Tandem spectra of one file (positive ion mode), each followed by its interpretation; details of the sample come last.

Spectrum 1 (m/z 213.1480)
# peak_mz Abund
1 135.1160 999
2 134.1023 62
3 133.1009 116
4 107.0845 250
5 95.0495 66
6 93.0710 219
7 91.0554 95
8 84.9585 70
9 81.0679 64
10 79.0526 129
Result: Low-mass fragments fit 135.1160 C10H15+, 107.0845 C8H11+. Candidate ion formulas, none certain: C12H21O3+ (score 0.45, explains 40%). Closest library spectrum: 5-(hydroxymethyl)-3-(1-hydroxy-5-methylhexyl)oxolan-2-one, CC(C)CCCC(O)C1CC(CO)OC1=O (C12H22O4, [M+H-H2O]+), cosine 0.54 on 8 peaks; too weak to name it. tR 2.9 min.

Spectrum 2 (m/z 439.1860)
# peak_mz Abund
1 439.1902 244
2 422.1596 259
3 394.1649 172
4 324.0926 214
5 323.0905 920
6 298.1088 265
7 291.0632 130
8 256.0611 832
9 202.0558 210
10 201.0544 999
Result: No formula scored well. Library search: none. tR 3.2 min.

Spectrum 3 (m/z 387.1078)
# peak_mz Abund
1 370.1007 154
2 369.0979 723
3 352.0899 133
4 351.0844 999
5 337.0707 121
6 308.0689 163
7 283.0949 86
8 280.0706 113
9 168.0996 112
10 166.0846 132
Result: Ion C20H19O8+, likely [M+H]+ of C20H18O8; structure open. tR 4.5 min.

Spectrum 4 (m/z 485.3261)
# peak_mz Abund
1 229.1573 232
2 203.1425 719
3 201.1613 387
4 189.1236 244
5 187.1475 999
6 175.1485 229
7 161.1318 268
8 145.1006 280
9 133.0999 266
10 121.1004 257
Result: Ion C30H45O5+, likely [M+H]+ of C30H44O5; structure open. Likely class: Prenol lipids. tR 4.9 min.
Assigned peaks: 229.1573 C16H21O+; 203.1425 C14H19O+; 187.1475 C14H19+; 161.1318 C12H17+; 145.1006 C11H13+; 133.0999 C10H13+; 121.1004 C9H13+

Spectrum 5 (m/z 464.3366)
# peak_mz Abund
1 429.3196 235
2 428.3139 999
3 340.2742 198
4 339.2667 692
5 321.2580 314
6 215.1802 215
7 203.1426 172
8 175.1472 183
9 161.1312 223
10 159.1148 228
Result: Likely Ala-DCA, CC(NC(=O)CCC(C)C1CCC2C3CCC4CC(O)CCC4(C)C3CC(O)C12C)C(=O)O or a close isomer (C27H45NO5, [M+H]+). Likely class: Steroids and steroid derivatives. tR 5.5 min.
Assigned peaks: 428.3139 C27H42NO3+ (2 H2O lost); 340.2742 C24H36O+•; 339.2667 C24H35O+; 203.1426 C14H19O+; 175.1472 C13H19+; 161.1312 C12H17+

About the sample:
Species: Homo sapiens
Acquired on: maXis
Preparation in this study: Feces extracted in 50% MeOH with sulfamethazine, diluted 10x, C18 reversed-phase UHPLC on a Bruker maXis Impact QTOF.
This injection: treatment: no buffer; extract: 50% methanol; material: feces; clinical group: HIV infection with opioid and methamphetamine addiction; method: C18 RP-UHPLC, Bruker maXis Impact
Dataset: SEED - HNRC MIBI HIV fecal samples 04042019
